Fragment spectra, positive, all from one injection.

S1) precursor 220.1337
220.134,100.0 C13H18NO2+ precursor
202.087,3.2
202.123,2.8 C13H16NO+ loss of H2O
174.128,2.2 C12H16N+ loss of CH2O2
174.091,2.0 C11H12NO+ loss of C2H6O
170.081,1.4
156.102,1.4 C8H14NO2+ loss of C5H4
111.044,1.2 C6H7O2+ loss of C7H11N
128.071,1.1 C6H10NO2+ loss of C7H8
102.091,0.9 C5H12NO+ loss of C8H6O
86.060,0.5 C4H8NO+ loss of C9H10O
83.049,0.5 C5H7O+ loss of C8H11NO
188.092,0.5
147.104,0.5 C10H13N+•
91.054,0.5 C7H7+ loss of C6H11NO2
-> Likely formula C13H17NO2 ([M+H]+, ion C13H18NO2+). Elutes at 119 s.

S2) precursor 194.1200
194.118,100.0 C11H16NO2+ precursor
148.112,68.1 C10H14N+ loss of CH2O2
135.044,15.7 C8H7O2+ loss of C3H9N
176.107,10.5 C11H14NO+ loss of H2O
91.054,7.4 C7H7+ loss of C4H9NO2
147.117,4.9
166.087,4.7 C9H12NO2+ loss of C2H4
131.049,4.7 C9H7O+ loss of C2H9NO
162.055,3.9
107.049,3.4 C7H7O+ loss of C4H9NO
176.071,3.1
102.055,2.7 C4H8NO2+ loss of C7H8
103.054,2.7
133.089,1.9
145.050,1.7
149.061,1.6
-> Likely formula C11H15NO2 ([M+H]+, ion C11H16NO2+). Elutes at 120 s.

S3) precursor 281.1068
281.108,100.0 C12H17N4O2S+ precursor
123.079,68.9 C6H9N3+•
122.071,24.9 C6H8N3+ loss of C6H9NO2S
245.129,21.4
263.140,19.5
165.078,8.9 C7H9N4O+ loss of C5H8OS
162.041,6.0
136.062,5.6
81.045,5.3 C4H5N2+
150.055,5.0 C8H8NO2+ loss of C4H9N3S
177.055,4.1
136.076,4.0 C8H10NO+ loss of C4H7N3OS
263.104,4.0
263.019,2.7
221.045,2.4
264.086,1.9
235.108,1.8
235.061,1.7
211.025,1.7
249.040,1.7
263.057,1.5
188.129,1.5
237.124,1.4
-> Likely formula C12H16N4O2S ([M+H]+, ion C12H17N4O2S+). Elutes at 121 s.
Structure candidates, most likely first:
- Cc1ncc(Cn2c(C)c(CCO)sc2=O)c(N)n1 as [M+H]+: 37%
- Cc1ncc(C[n+]2csc(C(O)CO)c2C)c(N)n1 as [M]+: 9%
- something else: 54%

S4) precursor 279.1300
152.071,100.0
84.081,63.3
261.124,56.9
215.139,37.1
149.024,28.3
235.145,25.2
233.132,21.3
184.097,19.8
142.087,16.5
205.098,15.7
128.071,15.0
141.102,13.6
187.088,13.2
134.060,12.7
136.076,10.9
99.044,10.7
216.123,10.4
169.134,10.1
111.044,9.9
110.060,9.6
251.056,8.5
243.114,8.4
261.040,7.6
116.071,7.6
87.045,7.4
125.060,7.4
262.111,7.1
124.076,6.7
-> Low-mass fragments fit 169.134 C9H17N2O+, 152.071 C8H10NO2+, 142.087 C7H12NO2+, 141.102 C7H13N2O+, 136.076 C8H10NO+, 124.076 C7H10NO+, 116.071 C5H10NO2+, 111.044 C6H7O2+, 110.060 C6H8NO+, 99.044 C5H7O2+, 87.045 C4H7O2+, 84.081 C5H10N+. Elutes at 121 s.

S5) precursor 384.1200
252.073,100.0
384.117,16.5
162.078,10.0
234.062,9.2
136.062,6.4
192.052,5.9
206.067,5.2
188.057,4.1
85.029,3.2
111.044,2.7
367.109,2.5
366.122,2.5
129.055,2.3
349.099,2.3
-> Low-mass fragments fit 162.078 C7H8N5+, 136.062 C5H6N5+. Elutes at 123 s.

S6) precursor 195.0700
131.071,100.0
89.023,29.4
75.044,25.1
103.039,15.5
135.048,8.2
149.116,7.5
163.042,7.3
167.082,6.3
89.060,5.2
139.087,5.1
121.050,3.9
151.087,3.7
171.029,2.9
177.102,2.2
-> Low-mass fragments fit 131.071 C6H11O3+, 103.039 C4H7O3+, 89.060 C4H9O2+, 89.023 C3H5O3+, 75.044 C3H7O2+. Elutes at 123 s.

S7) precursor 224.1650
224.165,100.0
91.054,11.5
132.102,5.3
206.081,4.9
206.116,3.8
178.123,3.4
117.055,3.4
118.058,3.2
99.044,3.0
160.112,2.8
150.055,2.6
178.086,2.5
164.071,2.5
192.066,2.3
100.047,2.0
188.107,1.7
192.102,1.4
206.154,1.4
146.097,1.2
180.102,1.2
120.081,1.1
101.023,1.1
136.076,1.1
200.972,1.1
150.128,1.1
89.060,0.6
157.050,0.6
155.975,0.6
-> Likely formula C13H21NO2 ([M+H]+, ion C13H22NO2+). Elutes at 125 s.

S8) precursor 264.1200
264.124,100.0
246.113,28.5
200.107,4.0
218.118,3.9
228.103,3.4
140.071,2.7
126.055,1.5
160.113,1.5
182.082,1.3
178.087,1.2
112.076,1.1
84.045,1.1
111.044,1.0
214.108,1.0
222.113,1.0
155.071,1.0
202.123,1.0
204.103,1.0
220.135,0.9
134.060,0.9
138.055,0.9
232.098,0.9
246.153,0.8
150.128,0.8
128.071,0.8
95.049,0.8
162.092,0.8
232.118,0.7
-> Low-mass fragments fit 140.071 C7H10NO2+, 126.055 C6H8NO2+. Elutes at 126 s.

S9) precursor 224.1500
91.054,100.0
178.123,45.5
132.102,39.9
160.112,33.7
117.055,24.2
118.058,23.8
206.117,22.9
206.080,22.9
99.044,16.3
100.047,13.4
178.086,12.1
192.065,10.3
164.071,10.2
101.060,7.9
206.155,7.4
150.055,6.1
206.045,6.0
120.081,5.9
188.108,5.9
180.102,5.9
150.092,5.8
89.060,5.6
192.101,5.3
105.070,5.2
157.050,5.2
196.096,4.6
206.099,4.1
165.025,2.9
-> Reads as inorganic or metal-containing ion. This scan alone may not settle the call. Elutes at 128 s.

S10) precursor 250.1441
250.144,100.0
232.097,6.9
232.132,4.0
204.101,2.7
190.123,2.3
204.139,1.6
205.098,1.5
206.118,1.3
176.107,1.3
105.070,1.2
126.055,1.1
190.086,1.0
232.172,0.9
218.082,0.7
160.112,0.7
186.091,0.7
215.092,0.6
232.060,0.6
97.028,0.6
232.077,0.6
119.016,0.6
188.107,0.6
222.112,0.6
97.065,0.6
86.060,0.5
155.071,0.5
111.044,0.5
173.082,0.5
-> The ion is C14H20NO3+. This scan alone may not settle the call. Elutes at 129 s.

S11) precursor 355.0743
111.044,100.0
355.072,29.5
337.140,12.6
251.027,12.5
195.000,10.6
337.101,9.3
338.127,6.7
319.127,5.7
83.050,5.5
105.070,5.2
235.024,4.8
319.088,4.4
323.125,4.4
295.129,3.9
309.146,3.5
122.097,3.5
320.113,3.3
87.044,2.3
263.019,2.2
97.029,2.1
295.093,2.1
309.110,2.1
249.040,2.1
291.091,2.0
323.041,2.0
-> Low-mass fragments fit 111.044 C6H7O2+, 105.070 C8H9+, 83.050 C5H7O+. Candidate ion formulas, none certain: C19H16O5P+, score 0.09. Elutes at 133 s.

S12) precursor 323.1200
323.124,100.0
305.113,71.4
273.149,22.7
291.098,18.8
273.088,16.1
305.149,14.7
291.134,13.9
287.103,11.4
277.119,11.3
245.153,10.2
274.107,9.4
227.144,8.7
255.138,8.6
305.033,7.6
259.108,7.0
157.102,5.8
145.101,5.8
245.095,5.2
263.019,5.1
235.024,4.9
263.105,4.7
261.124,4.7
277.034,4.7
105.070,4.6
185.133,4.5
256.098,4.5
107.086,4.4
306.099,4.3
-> Low-mass fragments fit 157.102 C12H13+, 107.086 C8H11+, 105.070 C8H9+. Elutes at 135 s.

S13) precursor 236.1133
159.065,100.0 C7H11O4+ loss of C2H7NO2
218.118,24.7
200.107,14.8
104.071,6.7
172.112,5.5
176.106,5.3
218.151,4.5
218.082,4.2
190.122,3.4
86.060,3.4
117.055,2.9
158.097,2.9
204.102,2.9
174.128,2.7
113.060,2.7
190.086,2.6
155.107,2.2
138.055,2.1
204.085,2.1
99.044,2.1
-> [M+NH4]+ of C9H14O6, probably triacetin, CC(=O)OCC(COC(C)=O)OC(C)=O. Elutes at 141 s.
Structure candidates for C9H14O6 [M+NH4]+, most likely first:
- triacetin, CC(=O)OCC(COC(C)=O)OC(C)=O: 80%
- 1,1-diacetyloxypropan-2-yl acetate, CC(=O)OC(C)C(OC(C)=O)OC(C)=O: 4%
- something else: 16%

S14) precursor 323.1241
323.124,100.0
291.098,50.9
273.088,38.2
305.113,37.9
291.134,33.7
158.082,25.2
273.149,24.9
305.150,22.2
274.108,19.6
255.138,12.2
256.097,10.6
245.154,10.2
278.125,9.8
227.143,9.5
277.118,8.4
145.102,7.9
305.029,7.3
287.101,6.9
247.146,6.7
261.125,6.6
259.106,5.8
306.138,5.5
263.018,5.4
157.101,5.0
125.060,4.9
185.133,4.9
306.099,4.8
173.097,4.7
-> The ion is C15H19N2O6+. This scan alone may not settle the call. Elutes at 142 s.

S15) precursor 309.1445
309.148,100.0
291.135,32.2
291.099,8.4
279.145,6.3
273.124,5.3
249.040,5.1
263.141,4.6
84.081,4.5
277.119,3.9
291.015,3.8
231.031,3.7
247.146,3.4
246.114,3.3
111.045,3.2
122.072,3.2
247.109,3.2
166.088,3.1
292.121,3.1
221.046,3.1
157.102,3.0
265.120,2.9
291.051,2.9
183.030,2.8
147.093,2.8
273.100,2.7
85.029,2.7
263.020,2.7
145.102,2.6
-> Mass differences fit 2 H2O to 273.124. Candidate ion formulas, none certain: C15H21N2O5+, score 0.92. Top candidate: [M+H]+ of C15H20N2O5. If C15H21N2O5+: peaks explained: 291.135 C15H19N2O4+, 277.119 C14H17N2O4+, 273.124 C15H17N2O3+, 157.102 C12H13+, 147.093 C9H11N2+, 111.045 C6H7O2+, 85.029 C4H5O2+, 84.081 C5H10N+. Elutes at 142 s.

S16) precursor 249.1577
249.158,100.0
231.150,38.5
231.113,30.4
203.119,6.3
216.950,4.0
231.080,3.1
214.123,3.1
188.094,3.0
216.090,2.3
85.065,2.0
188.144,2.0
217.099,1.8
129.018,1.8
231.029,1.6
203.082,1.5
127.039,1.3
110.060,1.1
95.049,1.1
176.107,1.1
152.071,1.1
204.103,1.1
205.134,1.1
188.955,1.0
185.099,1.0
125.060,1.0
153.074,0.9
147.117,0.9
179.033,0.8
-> The ion is C12H22N2NaO2+. This ion alone may not settle the call. Elutes at 146 s.

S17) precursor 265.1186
265.119,100.0 C13H17N2O4+ precursor
133.076,97.2 C8H9N2+ loss of C5H8O4
247.109,25.4 C13H15N2O3+ loss of H2O
247.144,8.5
229.099,6.8
204.102,6.5 C12H14NO2+ loss of CH3NO2
219.115,6.1
203.119,6.1 C12H15N2O+ loss of CH2O3
221.129,5.6 C12H17N2O2+ loss of CO2
201.103,5.0 C12H13N2O+ loss of CH2O2 + H2O
205.099,3.8
248.092,3.2
247.023,3.0
205.049,2.5
220.096,2.4
177.103,2.4
219.029,2.3
233.045,2.0
177.055,2.0
-> Likely formula C13H16N2O4 ([M+H]+, ion C13H17N2O4+). This scan alone may not settle the call. Elutes at 147 s.

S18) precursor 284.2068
239.149,100.0 C10H23O6+ loss of C2H7N
89.060,58.8 C4H9O2+ loss of C8H21NO4
133.086,53.5 C6H13O3+ loss of C6H17NO3
177.113,9.7
266.101,5.9
151.097,5.6 C6H15O4+ loss of C6H15NO2
195.123,4.7 C8H19O5+ loss of C4H11NO
266.177,4.1
180.102,3.9
267.135,3.2
238.109,2.9
192.103,2.5
185.130,2.5
252.088,2.4
117.055,2.4
127.087,2.1
-> [M+NH4]+ of C12H26O6; best candidate, uncertain: 3,6,9,12,15-Pentaoxaheptadecan-1-ol, CCOCCOCCOCCOCCOCCO. Elutes at 148 s.
Structure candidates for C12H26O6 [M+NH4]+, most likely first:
- 3,6,9,12,15-Pentaoxaheptadecan-1-ol, CCOCCOCCOCCOCCOCCO: 53%
- something else: 47%

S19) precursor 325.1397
325.140,100.0 C15H21N2O6+ precursor
307.130,56.7 C15H19N2O5+ loss of H2O
195.080,46.8 C14H11O+ loss of CH10N2O5
124.043,20.5
134.027,19.6
289.118,14.1 C15H17N2O4+ loss of 2 H2O
293.161,12.1
293.114,11.1 C14H17N2O5+ loss of CH4O
279.134,9.5 C14H19N2O4+ loss of CH2O2
195.053,8.9 C9H9NO4+•
275.104,8.0 C14H15N2O4+ loss of CH6O2
140.071,7.9 C7H10NO2+ loss of C8H11NO4
261.123,7.2 C14H17N2O3+ loss of CH2O2 + H2O
308.110,6.5
163.053,5.8
233.010,5.7
307.091,5.7
122.072,5.4
209.067,5.0
247.110,4.9
92.017,4.6
166.052,4.5
247.024,4.1
265.035,3.9
166.087,3.8 C9H12NO2+ loss of C6H9NO4
280.118,3.5 C14H18NO5+ loss of CH3NO
111.044,3.5 C6H7O2+
100.076,3.4 C5H10NO+
-> Likely formula C15H20N2O6 ([M+H]+, ion C15H21N2O6+). Elutes at 154 s.

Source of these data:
Source given for the study: environmental samples
Instrument: Q Exactive
Extract: solid-phase extraction (PPL)
Setting: coral reef, Moorea
Material: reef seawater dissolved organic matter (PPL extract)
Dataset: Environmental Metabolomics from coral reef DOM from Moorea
